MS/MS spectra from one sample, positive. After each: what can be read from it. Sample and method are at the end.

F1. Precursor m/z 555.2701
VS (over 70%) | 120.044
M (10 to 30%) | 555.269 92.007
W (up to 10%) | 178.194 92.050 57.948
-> Best ion formula, uncertain: C30H39N2O8+. Elutes at 173 s.
Peak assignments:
- 555.269: C30H39N2O8+ precursor
- 120.044: C7H6NO+
- 92.050: C6H6N+

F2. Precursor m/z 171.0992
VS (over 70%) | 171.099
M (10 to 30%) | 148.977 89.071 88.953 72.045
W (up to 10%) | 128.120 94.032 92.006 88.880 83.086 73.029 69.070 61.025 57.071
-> Fragments with one fitting formula: 57.071 C4H9+. Elutes at 272 s.

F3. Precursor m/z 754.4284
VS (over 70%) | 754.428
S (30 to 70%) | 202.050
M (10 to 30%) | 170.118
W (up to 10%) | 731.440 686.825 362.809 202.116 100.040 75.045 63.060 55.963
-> Fragments with one fitting formula: 170.118 C9H16NO2+, 100.040 C4H6NO2+. Elutes at 171 s.

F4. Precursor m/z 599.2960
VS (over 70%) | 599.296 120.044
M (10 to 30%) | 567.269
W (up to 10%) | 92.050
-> Losses from the precursor: CH4O to 567.269. Fragments with one fitting formula: 92.050 C6H6N+. Ranked ion formulas (unconfirmed): C32H43N2O9+ 0.15. Elutes at 266 s.

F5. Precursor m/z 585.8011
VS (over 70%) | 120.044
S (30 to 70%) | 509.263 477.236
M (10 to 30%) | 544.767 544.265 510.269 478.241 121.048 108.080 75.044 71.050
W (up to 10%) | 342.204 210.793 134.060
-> Fragments with one fitting formula: 108.080 C7H10N+, 75.044 C3H7O2+, 71.050 C4H7O+. Elutes at 215 s.

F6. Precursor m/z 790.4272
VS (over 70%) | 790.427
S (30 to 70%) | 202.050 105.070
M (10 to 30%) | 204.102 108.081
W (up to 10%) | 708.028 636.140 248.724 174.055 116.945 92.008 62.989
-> Fragments with one fitting formula: 108.081 C7H10N+, 105.070 C8H9+. Elutes at 173 s.

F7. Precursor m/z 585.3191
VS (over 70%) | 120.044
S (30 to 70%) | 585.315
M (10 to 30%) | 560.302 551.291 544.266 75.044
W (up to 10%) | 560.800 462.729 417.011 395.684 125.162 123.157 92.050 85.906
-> Fragments with one fitting formula: 92.050 C6H6N+, 75.044 C3H7O2+. Elutes at 235 s.

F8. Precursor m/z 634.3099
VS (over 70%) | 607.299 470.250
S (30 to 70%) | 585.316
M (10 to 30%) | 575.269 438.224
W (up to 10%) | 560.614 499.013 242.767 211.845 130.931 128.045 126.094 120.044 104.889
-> Losses from the precursor: HCN to 607.299. Ranked ion formulas (unconfirmed): C33H45N3NaO8+ 0.12. Elutes at 256 s.

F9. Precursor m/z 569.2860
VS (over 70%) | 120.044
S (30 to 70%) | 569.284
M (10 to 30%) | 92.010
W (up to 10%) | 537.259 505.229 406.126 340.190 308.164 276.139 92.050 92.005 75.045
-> Fragments with one fitting formula: 92.050 C6H6N+, 75.045 C3H7O2+. Elutes at 191 s.

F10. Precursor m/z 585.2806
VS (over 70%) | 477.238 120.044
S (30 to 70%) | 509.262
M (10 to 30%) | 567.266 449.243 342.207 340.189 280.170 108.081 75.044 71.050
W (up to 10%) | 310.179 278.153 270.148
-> Fragments with one fitting formula: 108.081 C7H10N+, 75.044 C3H7O2+, 71.050 C4H7O+. Ranked ion formulas (unconfirmed): C31H41N2O9+ 0.14. Elutes at 214 s.

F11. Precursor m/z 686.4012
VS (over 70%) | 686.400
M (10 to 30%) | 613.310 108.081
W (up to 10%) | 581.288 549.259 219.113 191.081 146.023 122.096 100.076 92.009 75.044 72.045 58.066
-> Fragments with one fitting formula: 122.096 C8H12N+, 108.081 C7H10N+, 100.076 C5H10NO+, 75.044 C3H7O2+, 72.045 C3H6NO+, 58.066 C3H8N+. Elutes at 170 s.

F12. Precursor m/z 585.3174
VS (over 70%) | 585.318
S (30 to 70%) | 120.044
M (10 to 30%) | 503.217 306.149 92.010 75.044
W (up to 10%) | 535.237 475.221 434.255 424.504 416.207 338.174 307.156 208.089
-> Best ion formula, uncertain: C32H45N2O8+. A better scan would help confirm this. Elutes at 188 s.
Peak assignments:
- 585.318: C32H45N2O8+ precursor
- 475.221: C25H33NO8+•
- 416.207: C23H30NO6+ loss of C9H15NO2
- 338.174: C21H24NO3+
- 307.156: C20H21NO2+•
- 306.149: C20H20NO2+
- 120.044: C7H6NO+
- 75.044: C3H7O2+

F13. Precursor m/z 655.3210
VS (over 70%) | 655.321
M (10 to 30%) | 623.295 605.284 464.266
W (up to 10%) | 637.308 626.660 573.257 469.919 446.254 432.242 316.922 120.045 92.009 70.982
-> Losses from the precursor: H2O to 637.308, CH4O to 623.295. Elutes at 240 s.

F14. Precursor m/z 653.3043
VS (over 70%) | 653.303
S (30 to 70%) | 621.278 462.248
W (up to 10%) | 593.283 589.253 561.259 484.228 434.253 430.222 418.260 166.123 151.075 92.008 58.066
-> Losses from the precursor: CH4O to 621.278, C2H4O2 to 593.283. Fragments with one fitting formula: 166.123 C10H16NO+, 58.066 C3H8N+. Ranked ion formulas (unconfirmed): C33H46N2NaO10+ 0.10. Elutes at 267 s.

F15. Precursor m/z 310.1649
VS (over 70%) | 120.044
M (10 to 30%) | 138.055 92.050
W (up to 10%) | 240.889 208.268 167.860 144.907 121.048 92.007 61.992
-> Ranked ion formulas (unconfirmed): C16H24NO5+ 0.53. Under C16H24NO5+: main product ions: 138.055 C7H8NO2+, 120.044 C7H6NO+, 92.050 C6H6N+. Elutes at 169 s.

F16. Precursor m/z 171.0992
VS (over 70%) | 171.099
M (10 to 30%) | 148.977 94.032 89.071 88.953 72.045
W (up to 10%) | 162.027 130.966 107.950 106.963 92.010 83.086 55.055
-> No annotation. Elutes at 245 s.

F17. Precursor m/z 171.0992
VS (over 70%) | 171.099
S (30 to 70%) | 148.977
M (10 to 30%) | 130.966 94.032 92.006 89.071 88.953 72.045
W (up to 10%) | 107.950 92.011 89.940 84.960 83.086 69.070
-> No confident match or formula. Elutes at 192 s.

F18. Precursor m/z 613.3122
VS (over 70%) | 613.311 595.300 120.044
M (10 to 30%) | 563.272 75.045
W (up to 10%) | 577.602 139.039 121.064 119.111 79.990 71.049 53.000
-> Best ion formula, uncertain: C33H45N2O9+. Elutes at 190 s.
Structure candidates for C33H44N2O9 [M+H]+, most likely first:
- 0.43 COC(=O)CNCC1=CC(=O)C2C(C)C(=O)C3C4(COC5(C4O)N4CC6CC(C)CC4(CCC5(C)C34COC(=O)C4)O6)C2C1
- 0.57 none of these
Peak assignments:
- 613.311: C33H45N2O9+ precursor
- 595.300: C33H43N2O8+ loss of H2O
- 563.272: C32H39N2O7+ loss of CH6O2
- 139.039: C7H7O3+
- 121.064: C8H9O+
- 120.044: C7H6NO+
- 75.045: C3H7O2+
- 71.049: C4H7O+

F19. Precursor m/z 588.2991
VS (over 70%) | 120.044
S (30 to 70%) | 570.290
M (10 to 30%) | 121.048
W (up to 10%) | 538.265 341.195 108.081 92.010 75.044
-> Losses from the precursor: H2O to 570.290. Fragments with one fitting formula: 108.081 C7H10N+, 75.044 C3H7O2+. Elutes at 190 s.

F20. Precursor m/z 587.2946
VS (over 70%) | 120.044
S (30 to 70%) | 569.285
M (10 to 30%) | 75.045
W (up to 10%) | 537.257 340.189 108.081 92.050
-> Losses from the precursor: H2O to 569.285. Fragments with one fitting formula: 108.081 C7H10N+, 75.045 C3H7O2+. Ranked ion formulas (unconfirmed): C31H43N2O9+ 0.29; C29H44N2NaO9+ 0.09. Elutes at 189 s.

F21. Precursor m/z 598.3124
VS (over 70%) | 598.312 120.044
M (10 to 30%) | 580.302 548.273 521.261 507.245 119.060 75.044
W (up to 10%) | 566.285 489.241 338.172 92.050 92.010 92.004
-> Best ion formula, uncertain: C32H44N3O8+. Elutes at 226 s.
Peak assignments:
- 598.312: C32H44N3O8+ precursor
- 580.302: C32H42N3O7+ loss of H2O
- 566.285: C31H40N3O7+ loss of CH4O
- 548.273: C31H38N3O6+ loss of CH6O2
- 338.172: C16H24N3O5+
- 120.044: C7H6NO+
- 119.060: C7H7N2+
- 92.050: C6H6N+
- 75.044: C3H7O2+

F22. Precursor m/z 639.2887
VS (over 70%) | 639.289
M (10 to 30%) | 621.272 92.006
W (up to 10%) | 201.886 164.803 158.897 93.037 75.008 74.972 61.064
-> Fragments with one fitting formula: 75.008 C2H3O3+, 61.064 C3H9O+. Elutes at 200 s.

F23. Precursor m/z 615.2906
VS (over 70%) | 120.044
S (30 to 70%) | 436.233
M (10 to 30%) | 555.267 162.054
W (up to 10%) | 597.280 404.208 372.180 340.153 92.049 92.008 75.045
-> Best ion formula, uncertain: C32H43N2O10+. Elutes at 176 s.
Peak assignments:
- 597.280: C32H41N2O9+ loss of H2O
- 555.267: C30H39N2O8+ loss of C2H4O2
- 436.233: C23H34NO7+ loss of C9H9NO3
- 404.208: C22H30NO6+
- 372.180: C21H26NO5+
- 340.153: C20H22NO4+
- 162.054: C9H8NO2+
- 120.044: C7H6NO+
- 92.049: C6H6N+
- 75.045: C3H7O2+

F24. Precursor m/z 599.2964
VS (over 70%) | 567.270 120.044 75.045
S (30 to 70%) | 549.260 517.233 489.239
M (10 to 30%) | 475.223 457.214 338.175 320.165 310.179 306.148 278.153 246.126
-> Losses from the precursor: CH4O to 567.270. Ranked ion formulas (unconfirmed): C32H43N2O9+ 0.61. Top candidate: [M+H]+ of C32H42N2O9. Under C32H43N2O9+: assigned ions: 567.270 C31H39N2O8+, 549.260 C31H37N2O7+, 517.233 C30H33N2O6+, 489.239 C29H33N2O5+, 338.175 C21H24NO3+, 320.165 C21H22NO2+, 310.179 C20H24NO2+, 306.148 C20H20NO2+, 278.153 C19H20NO+, 246.126 C18H16N+, 120.044 C7H6NO+, 75.045 C3H7O2+. Elutes at 198 s.

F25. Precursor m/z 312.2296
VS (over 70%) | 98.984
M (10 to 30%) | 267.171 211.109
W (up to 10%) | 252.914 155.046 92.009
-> Likely formula C14H31O4P ([M+NH4]+, ion C14H35NO4P+). Elutes at 261 s.
Structure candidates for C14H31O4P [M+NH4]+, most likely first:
- 0.11 dibutyl hexyl phosphate, CCCCCCOP(=O)(OCCCC)OCCCC
- 0.04 butyl ethyl octyl phosphate, CCCCCCCCOP(=O)(OCC)OCCCC
- 0.85 none of these
Peak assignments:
- 267.171: C12H28O4P+ loss of C2H7N
- 211.109: C8H20O4P+ loss of C6H15N
- 155.046: C4H12O4P+ loss of C10H23N
- 98.984: H4O4P+

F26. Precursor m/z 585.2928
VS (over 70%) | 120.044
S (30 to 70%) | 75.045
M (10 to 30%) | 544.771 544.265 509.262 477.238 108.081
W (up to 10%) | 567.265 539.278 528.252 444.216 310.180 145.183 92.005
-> Fragments with one fitting formula: 108.081 C7H10N+, 75.045 C3H7O2+. Elutes at 216 s.

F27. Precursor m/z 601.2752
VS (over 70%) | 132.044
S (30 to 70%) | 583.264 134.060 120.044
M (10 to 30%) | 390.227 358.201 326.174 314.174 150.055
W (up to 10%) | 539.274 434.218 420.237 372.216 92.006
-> Losses from the precursor: H2O to 583.264. Ranked ion formulas (unconfirmed): C31H41N2O10+ 0.54. Top candidate: [M+H]+ of C31H40N2O10. Under C31H41N2O10+: peaks explained: 583.264 C31H39N2O9+, 539.274 C30H39N2O7+, 434.218 C23H32NO7+, 420.237 C23H34NO6+, 390.227 C22H32NO5+, 372.216 C22H30NO4+, 358.201 C21H28NO4+, 326.174 C20H24NO3+, 314.174 C19H24NO3+, 150.055 C8H8NO2+, 134.060 C8H8NO+, 132.044 C8H6NO+, 120.044 C7H6NO+. Elutes at 185 s.

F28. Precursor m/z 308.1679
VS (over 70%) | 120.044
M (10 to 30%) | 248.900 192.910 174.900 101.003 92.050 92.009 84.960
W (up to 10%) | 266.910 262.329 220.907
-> Fragments with one fitting formula: 92.050 C6H6N+. Ranked ion formulas (unconfirmed): C17H26NO2S+ 0.09. Elutes at 240 s.

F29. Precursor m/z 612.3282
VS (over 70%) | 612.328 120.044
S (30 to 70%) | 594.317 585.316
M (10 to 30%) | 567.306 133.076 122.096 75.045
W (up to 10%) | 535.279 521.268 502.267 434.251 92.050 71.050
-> Losses from the precursor: H2O to 594.317, HCN to 585.316, CH3NO to 567.306. Ranked ion formulas (unconfirmed): C32H41F3N7O2+ 0.74; C33H46N3O8+ 0.25. Top candidate: [M+H]+ of C32H40F3N7O2. Under C32H41F3N7O2+: fragment formulas: 594.317 C32H39F3N7O+, 585.316 C31H40F3N6O2+, 567.306 C31H38F3N6O+, 535.279 C30H34F3N6+, 434.251 C23H31F3N5+, 133.076 C8H9N2+, 122.096 C8H12N+, 120.044 C7H6NO+, 75.045 C3H7O2+, 71.050 C4H7O+. Elutes at 258 s.

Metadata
Acquired on: LTQ Orbitrap
Sample metadata: method: positive mode, LTQ Orbitrap; material: pure plant-isolated natural compound; run type: standard
Project: MSMS-Chooser-[PF017811-01]
Keywords: Natural Products, Plant isolated compounds, Pure compounds
